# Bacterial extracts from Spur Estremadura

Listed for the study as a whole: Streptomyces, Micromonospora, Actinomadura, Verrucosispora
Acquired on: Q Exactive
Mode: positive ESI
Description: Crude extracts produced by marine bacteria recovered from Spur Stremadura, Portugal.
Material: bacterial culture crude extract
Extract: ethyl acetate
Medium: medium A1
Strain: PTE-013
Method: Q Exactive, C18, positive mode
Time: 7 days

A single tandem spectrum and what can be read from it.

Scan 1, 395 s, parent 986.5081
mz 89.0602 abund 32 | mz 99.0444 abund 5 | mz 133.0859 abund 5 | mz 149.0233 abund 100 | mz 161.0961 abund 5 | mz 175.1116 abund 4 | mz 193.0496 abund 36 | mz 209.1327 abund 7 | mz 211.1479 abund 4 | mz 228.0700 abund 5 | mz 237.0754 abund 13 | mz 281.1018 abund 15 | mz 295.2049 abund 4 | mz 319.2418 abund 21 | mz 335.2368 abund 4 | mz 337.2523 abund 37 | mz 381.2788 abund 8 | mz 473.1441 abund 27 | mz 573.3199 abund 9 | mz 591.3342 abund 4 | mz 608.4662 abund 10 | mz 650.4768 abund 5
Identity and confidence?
Fragments with one fitting formula: 133.0859 C6H13O3+, 99.0444 C5H7O2+, 89.0602 C4H9O2+.
